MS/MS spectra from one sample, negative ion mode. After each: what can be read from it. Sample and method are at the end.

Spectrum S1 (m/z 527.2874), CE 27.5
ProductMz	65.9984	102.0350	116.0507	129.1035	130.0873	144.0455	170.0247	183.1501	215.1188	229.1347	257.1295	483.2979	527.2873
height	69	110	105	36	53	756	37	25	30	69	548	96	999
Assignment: Precursor loses CO2 to 483.2979. Peaks explained: 257.1295 C15H17N2O2-, 144.0455 C9H6NO-, 116.0507 C8H6N-, 102.0350 C7H4N-. Tentative composition C28H39N4O6-. Confidence 0.63.

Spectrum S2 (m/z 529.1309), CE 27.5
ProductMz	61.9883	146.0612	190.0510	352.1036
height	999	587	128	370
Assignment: Tentative formulas, best first: C21H25N2O14- (97% of fragment height).

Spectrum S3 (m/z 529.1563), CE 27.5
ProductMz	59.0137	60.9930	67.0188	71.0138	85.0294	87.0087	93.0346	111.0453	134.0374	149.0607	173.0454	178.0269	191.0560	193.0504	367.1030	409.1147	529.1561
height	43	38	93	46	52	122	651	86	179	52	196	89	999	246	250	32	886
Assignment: Precursor loses C6H10O5 to 367.1030. Assigned ions: 191.0560 C7H11O6-, 93.0346 C6H5O-. Tentatively COc1cc(C=CC(=O)OC2CC(O)(C(=O)O)CC(O)C2O)ccc1OC1OC(CO)C(O)C(O)C1O or a related isomer (C23H30O14, [M-H]-). Confidence 0.53.
Ranked candidates for C23H30O14 [M-H]-: COc1cc(C=CC(=O)OC2CC(O)(C(=O)O)CC(O)C2O)ccc1OC1OC(CO)C(O)C(O)C1O 19% | other 81%

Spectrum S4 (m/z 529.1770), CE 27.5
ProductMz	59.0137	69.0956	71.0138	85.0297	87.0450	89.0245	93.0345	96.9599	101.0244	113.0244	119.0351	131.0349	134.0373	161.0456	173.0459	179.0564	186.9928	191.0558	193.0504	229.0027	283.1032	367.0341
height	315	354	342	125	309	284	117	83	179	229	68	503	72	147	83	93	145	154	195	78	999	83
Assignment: Main product ions: 283.1032 C10H19O9-, 131.0349 C5H7O4-, 71.0138 C3H3O2-, 59.0137 C2H3O2-. Likely formula C20H34O16 ([M-H]-, ion C20H33O16-). Confidence 0.71.
Ranked candidates for C20H34O16 [M-H]-: CC(=O)OCC1OC(OC2C(CO)OC(O)C(O)C2O)C(OC2OC(C)C(O)C(O)C2O)C(O)C1O 14% | CC(=O)OCC1OC(OCC2OC(O)C(O)C(O)C2O)C(O)C(O)C1OC1OC(C)C(O)C(O)C1O 13% | CC(=O)OC1C(O)C(C)OC(OC2C(CO)OC(OCC3OC(O)C(O)C(O)C3O)C(O)C2O)C1O 7% | CC(=O)OC1C(C)OC(OC2C(CO)OC(OCC3OC(O)C(O)C(O)C3O)C(O)C2O)C(O)C1O 6% | other 60%

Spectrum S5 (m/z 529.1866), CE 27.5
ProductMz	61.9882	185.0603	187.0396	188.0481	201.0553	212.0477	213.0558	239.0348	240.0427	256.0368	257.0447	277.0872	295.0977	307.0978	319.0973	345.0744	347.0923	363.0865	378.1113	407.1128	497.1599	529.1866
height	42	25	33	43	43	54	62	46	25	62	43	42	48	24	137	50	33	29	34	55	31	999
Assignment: Precursor loses CH4O to 497.1599. Assigned ions: 319.0973 C20H15O4-, 213.0558 C13H9O3-. Tentative composition C31H29O8-. Confidence 0.83.

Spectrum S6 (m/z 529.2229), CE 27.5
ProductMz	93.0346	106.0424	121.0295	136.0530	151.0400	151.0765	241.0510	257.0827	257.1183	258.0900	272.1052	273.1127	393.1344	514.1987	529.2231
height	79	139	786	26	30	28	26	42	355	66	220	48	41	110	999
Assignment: Fragments: 393.1344 C23H21O6-, 273.1127 C16H17O4-, 257.1183 C16H17O3-, 257.0827 C15H13O4-, 121.0295 C7H5O2-, 93.0346 C6H5O-. Tentative composition C32H33O7-. Confidence 0.51.

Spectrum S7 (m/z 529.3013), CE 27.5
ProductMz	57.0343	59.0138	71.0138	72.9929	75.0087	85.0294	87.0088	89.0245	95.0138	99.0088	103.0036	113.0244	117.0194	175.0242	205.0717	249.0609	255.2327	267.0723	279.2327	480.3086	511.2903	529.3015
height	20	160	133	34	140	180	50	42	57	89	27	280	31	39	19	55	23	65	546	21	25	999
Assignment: Main product ions: 279.2327 C18H31O2-, 113.0244 C5H5O3-, 85.0294 C4H5O2-, 75.0087 C2H3O3-, 71.0138 C3H3O2-, 59.0138 C2H3O2-. Tentatively CCCCCC=CCC=CCCCCCCCC(=O)OCC(O)COC1OC(C(=O)O)C(O)C(O)C1O or a related isomer (C27H46O10, [M-H]-). Confidence 0.51.
Ranked candidates for C27H46O10 [M-H]-: CCCCCC=CCC=CCCCCCCCC(=O)OCC(O)COC1OC(C(=O)O)C(O)C(O)C1O 37% | other 63%

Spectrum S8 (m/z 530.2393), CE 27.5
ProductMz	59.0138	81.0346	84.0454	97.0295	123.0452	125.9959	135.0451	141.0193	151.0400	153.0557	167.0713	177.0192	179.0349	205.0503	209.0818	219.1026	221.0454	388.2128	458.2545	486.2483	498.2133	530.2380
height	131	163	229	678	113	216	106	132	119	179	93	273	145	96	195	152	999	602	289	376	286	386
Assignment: Precursor loses CH4O to 498.2133, CO2 to 486.2483. Likely formula C28H37NO9 ([M-H]-, ion C28H36NO9-). Confidence 0.80.

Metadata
Study organism: Stemona japonica
Mass spectrometer: Q Exactive
Project: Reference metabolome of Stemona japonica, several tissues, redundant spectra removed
